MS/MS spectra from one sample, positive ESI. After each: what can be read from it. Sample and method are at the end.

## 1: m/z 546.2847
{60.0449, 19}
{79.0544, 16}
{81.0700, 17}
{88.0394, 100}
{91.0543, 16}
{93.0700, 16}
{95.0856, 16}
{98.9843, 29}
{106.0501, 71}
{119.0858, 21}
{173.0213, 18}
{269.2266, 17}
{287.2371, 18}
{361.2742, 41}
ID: A weak lead: LPS 20:4, C26H44NO9P, [M+H]+. RT = 368 s.
Annotated peaks: 60.0449: C2H6NO+; 79.0544: C6H7+; 81.0700: C6H9+; 88.0394: C3H6NO2+; 91.0543: C7H7+; 93.0700: C7H9+; 95.0856: C7H11+; 98.9843: H4O4P+; 106.0501: C3H8NO3+; 119.0858: C9H11+; 173.0213: C3H10O6P+; 269.2266: C20H29+; 287.2371: C20H31O+; 361.2742: C23H37O3+ (loss of C3H8NO6P)

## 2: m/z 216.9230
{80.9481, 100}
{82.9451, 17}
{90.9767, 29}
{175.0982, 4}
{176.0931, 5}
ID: Likely inorganic or metal-containing ion. RT = 454 s

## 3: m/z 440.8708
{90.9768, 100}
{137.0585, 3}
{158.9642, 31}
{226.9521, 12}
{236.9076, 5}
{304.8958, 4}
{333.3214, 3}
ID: Likely inorganic or metal-containing ion. RT = 343 s

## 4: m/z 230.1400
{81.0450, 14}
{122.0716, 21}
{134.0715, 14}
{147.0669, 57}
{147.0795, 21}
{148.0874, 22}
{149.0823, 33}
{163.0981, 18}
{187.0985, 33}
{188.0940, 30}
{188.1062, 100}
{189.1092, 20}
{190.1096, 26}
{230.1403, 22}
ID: Tentative composition C12H16N5+. Another ion of the same compound would help confirm this. RT = 514 s.
Annotated peaks: 81.0450: C4H5N2+ (loss of C8H11N3); 122.0716: C6H8N3+ (loss of C6H8N2); 134.0715: C7H8N3+ (loss of C5H8N2); 147.0669: C7H7N4+ (loss of C5H9N); 147.0795: C8H9N3+•; 148.0874: C8H10N3+ (loss of C4H6N2); 149.0823: C7H9N4+ (loss of C5H7N); 163.0981: C8H11N4+ (loss of C4H5N); 187.0985: C10H11N4+ (loss of C2H5N); 188.0940: C9H10N5+ (loss of C3H6); 188.1062: C10H12N4+•; 190.1096: C9H12N5+ (loss of C3H4); 230.1403: C12H16N5+ (precursor)

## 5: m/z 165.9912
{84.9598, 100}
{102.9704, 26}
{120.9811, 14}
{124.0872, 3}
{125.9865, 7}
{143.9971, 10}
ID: Likely inorganic or metal-containing ion. RT = 584 s

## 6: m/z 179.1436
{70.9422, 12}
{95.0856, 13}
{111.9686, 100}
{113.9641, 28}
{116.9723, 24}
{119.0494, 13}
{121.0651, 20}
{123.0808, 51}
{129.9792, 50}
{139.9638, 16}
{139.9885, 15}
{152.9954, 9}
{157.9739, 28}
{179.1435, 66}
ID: Composition C12H19O+; not identified further. A better scan would help confirm this. Much of the strong signal is not assigned to this ion. RT = 355 s

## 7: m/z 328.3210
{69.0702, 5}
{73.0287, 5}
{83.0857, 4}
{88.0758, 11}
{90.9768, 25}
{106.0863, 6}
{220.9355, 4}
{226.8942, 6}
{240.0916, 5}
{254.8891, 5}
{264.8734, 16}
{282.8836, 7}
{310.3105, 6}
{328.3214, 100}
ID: Mass differences fit H2O to 310.3105. Low-mass fragments fit 106.0863 C4H12NO2+, 88.0758 C4H10NO+, 83.0857 C6H11+, 73.0287 C3H5O2+, 69.0702 C5H9+. RT = 332 s

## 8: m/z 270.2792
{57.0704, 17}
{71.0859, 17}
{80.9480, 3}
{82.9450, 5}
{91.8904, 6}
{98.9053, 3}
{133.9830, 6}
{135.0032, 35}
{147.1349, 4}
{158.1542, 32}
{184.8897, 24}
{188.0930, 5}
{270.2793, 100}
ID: Composition C17H36NO+; not identified further. A better scan would help confirm this. RT = 459 s

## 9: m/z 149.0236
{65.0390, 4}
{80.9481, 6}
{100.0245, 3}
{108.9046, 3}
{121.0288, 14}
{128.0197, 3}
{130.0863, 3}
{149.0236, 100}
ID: Composition C8H5O3+; not identified further. May be an in-source fragment. RT = 407 s

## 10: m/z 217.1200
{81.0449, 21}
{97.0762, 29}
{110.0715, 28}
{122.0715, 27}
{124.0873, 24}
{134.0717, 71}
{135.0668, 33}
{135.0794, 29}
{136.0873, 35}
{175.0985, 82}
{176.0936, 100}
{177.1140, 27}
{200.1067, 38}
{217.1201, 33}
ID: Tentative composition C10H13N6+. A better scan would help confirm this. RT = 571 s.
Annotated peaks: 81.0449: C4H5N2+ (loss of C6H8N4); 97.0762: C5H9N2+ (loss of C5H4N4); 110.0715: C5H8N3+ (loss of C5H5N3); 122.0715: C6H8N3+ (loss of C4H5N3); 124.0873: C6H10N3+ (loss of C4H3N3); 134.0717: C7H8N3+ (loss of C3H5N3); 135.0668: C6H7N4+ (loss of C4H6N2); 135.0794: C7H9N3+•; 136.0873: C7H10N3+ (loss of C3H3N3); 175.0985: C9H11N4+ (loss of CH2N2); 176.0936: C8H10N5+ (loss of C2H3N); 217.1201: C10H13N6+ (precursor)

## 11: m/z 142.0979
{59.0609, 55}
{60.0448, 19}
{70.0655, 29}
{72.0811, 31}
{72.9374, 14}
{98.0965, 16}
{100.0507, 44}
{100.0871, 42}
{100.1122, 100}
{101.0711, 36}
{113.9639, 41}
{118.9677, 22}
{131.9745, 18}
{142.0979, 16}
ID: Composition C6H12N3O+; not identified further. RT = 442 s.
Annotated peaks: 59.0609: C2H7N2+ (loss of C4H5NO); 60.0448: C2H6NO+ (loss of C4H6N2); 70.0655: C4H8N+ (loss of C2H4N2O); 72.0811: C4H10N+ (loss of C2H2N2O); 100.0507: C3H6N3O+ (loss of C3H6); 100.0871: C4H10N3+ (loss of C2H2O); 101.0711: C4H9N2O+ (loss of C2H3N); 142.0979: C6H12N3O+ (precursor)

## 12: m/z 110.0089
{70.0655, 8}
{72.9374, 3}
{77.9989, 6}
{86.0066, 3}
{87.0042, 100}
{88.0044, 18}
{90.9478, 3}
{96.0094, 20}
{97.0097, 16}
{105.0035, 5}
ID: Reads as magnesium adduct ion (MgC3H4NO2+). RT = 338 s

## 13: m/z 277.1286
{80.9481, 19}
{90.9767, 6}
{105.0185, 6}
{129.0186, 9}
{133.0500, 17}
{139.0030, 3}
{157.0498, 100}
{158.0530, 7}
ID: Likely Triethyl citrate, CCOC(=O)CC(O)(CC(=O)OCC)C(=O)OCC (C12H20O7, [M+H]+). Likely class: Carboxylic acids and derivatives. RT = 285 s.
Structure candidates for C12H20O7 [M+H]+, most likely first: Triethyl citrate, CCOC(=O)CC(O)(CC(=O)OCC)C(=O)OCC: 0.85; other: 0.15
Annotated peaks: 105.0185: C3H5O4+ (loss of C9H16O3); 129.0186: C5H5O4+ (loss of C7H16O3); 133.0500: C5H9O4+ (loss of C7H12O3); 157.0498: C7H9O4+ (loss of C5H12O3)

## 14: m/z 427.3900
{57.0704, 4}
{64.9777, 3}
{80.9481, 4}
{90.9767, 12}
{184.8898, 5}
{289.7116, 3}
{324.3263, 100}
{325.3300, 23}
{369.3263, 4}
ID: [M+H]+ of C25H50N2O3; a weak lead is carboxymethyl-dimethyl-[3-(octadecanoylamino)propyl]azanium, CCCCCCCCCCCCCCCCCC(=O)NCCC[N+](C)(C)CC(=O)[O-] or something close to it. RT = 405 s.
Structure candidates for C25H50N2O3 [M+H]+, most likely first: carboxymethyl-dimethyl-[3-(octadecanoylamino)propyl]azanium, CCCCCCCCCCCCCCCCCC(=O)NCCC[N+](C)(C)CC(=O)[O-]: 0.53; CC(C)CCCCCCCCCCCCCCC(=O)NCCC[N+](C)(C)CC(=O)[O-]: 0.04; other: 0.43
Annotated peaks: 324.3263: C21H42NO+ (loss of C4H9NO2)

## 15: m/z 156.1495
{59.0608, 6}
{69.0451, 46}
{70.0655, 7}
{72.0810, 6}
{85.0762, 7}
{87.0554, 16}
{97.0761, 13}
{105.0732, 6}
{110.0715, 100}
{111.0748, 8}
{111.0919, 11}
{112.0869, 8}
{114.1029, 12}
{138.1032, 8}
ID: Ion C8H18N3+, likely [M+H]+ of C8H17N3; structure open. Much of the strong signal is not assigned to this ion. RT = 491 s

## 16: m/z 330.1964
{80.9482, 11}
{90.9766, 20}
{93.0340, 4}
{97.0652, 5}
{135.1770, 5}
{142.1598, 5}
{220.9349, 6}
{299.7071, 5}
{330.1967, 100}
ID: Low-mass fragments fit 142.1598 C9H20N+, 97.0652 C6H9O+, 93.0340 C6H5O+. RT = 291 s

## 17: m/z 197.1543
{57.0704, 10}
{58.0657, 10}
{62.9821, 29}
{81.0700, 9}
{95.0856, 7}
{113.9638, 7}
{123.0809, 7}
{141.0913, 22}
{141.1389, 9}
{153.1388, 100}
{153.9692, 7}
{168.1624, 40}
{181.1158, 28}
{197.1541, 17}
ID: Tentative composition C12H21O2+. The call may need more than this one scan. Much of the strong signal is not assigned to this ion. RT = 367 s

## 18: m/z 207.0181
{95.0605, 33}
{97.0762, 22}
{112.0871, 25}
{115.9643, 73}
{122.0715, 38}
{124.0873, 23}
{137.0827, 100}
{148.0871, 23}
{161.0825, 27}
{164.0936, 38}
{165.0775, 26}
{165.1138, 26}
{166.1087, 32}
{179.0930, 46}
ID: Low-mass fragments fit 95.0605 C5H7N2+. RT = 485 s

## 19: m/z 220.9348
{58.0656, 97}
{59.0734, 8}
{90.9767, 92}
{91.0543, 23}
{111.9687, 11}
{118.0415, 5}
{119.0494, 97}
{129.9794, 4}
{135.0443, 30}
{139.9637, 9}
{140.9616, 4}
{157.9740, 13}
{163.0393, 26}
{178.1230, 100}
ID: No annotation. RT = 363 s

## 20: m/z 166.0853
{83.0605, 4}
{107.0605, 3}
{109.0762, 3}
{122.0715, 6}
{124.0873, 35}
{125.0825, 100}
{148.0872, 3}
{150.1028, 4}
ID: Low-mass fragments fit 125.0825 C5H9N4+, 124.0873 C6H10N3+, 122.0715 C6H8N3+. RT = 472 s

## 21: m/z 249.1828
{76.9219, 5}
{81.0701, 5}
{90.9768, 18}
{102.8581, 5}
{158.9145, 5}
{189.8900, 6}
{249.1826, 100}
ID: Composition C14H26NaO2+; not identified further. Another ion of the same compound would help confirm this. RT = 357 s

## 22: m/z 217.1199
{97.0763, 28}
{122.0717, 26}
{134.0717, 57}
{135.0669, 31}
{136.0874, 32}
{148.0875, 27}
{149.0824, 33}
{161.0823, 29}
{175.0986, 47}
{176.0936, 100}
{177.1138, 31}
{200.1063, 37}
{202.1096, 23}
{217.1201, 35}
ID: Tentative composition C10H13N6+. A better scan would help confirm this. RT = 496 s.
Annotated peaks: 97.0763: C5H9N2+ (loss of C5H4N4); 122.0717: C6H8N3+ (loss of C4H5N3); 134.0717: C7H8N3+ (loss of C3H5N3); 135.0669: C6H7N4+ (loss of C4H6N2); 136.0874: C7H10N3+ (loss of C3H3N3); 148.0875: C8H10N3+ (loss of C2H3N3); 149.0824: C7H9N4+ (loss of C3H4N2); 161.0823: C8H9N4+ (loss of C2H4N2); 175.0986: C9H11N4+ (loss of CH2N2); 176.0936: C8H10N5+ (loss of C2H3N); 217.1201: C10H13N6+ (precursor)

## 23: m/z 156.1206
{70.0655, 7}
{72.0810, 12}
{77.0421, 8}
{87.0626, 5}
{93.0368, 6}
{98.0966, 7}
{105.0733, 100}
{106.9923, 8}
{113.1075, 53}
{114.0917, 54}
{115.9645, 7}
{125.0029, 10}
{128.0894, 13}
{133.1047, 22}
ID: Mass differences fit C2H4 to 128.0894. RT = 307 s

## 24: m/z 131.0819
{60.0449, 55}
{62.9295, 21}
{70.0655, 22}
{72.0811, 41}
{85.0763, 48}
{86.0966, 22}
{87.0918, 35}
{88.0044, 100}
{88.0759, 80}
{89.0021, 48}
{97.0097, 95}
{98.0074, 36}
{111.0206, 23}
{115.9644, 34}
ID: Ion C5H11N2O2+, likely [M+H]+ of C5H10N2O2; structure open. Much of the strong signal is not assigned to this ion. RT = 444 s

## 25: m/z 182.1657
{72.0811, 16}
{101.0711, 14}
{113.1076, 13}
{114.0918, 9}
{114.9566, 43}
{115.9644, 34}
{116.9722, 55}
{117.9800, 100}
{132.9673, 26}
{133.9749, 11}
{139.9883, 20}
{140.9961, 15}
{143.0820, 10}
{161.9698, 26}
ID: Low-mass fragments fit 113.1076 C6H13N2+, 72.0811 C4H10N+. RT = 454 s

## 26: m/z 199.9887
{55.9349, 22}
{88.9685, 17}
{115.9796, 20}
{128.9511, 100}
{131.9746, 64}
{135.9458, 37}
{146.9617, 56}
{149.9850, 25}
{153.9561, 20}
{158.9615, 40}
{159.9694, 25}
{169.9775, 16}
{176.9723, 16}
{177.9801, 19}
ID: Likely inorganic or metal-containing ion. RT = 585 s

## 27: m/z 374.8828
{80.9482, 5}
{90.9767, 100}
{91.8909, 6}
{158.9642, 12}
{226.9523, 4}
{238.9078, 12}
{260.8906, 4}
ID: Likely inorganic or metal-containing ion. RT = 418 s

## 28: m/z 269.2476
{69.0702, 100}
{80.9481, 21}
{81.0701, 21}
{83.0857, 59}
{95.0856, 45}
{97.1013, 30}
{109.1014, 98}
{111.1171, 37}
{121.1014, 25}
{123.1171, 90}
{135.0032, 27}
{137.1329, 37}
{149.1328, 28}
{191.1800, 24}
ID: Ion C17H33O2+, likely [M+H]+ of C17H32O2; structure open. RT = 407 s.
Structure candidates for C17H32O2 [M+H]+, most likely first: CC(O)CC1C(C)(O)CCC2C(C)(C)CCCC21C: 0.16; other: 0.84
Annotated peaks: 69.0702: C5H9+; 81.0701: C6H9+ (loss of C11H24O2); 83.0857: C6H11+ (loss of C11H22O2); 95.0856: C7H11+ (loss of C10H22O2); 97.1013: C7H13+ (loss of C10H20O2); 109.1014: C8H13+ (loss of C9H20O2); 111.1171: C8H15+ (loss of C9H18O2); 121.1014: C9H13+ (loss of C8H20O2); 123.1171: C9H15+ (loss of C8H18O2); 137.1329: C10H17+ (loss of C7H16O2); 191.1800: C14H23+ (loss of C3H10O2)

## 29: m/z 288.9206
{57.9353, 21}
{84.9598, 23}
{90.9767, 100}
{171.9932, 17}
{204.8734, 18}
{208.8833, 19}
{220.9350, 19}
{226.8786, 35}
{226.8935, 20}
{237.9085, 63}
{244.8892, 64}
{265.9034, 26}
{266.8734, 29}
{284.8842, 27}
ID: Likely inorganic or metal-containing ion. RT = 585 s

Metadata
Sample origin: Rattus norvegicus
MS platform: Q Exactive
Sex: male
Time: baseline
Title: Nicotine Feeding Response Metabolomics
Keywords: nicotine, untargetted metabolomics
MassIVE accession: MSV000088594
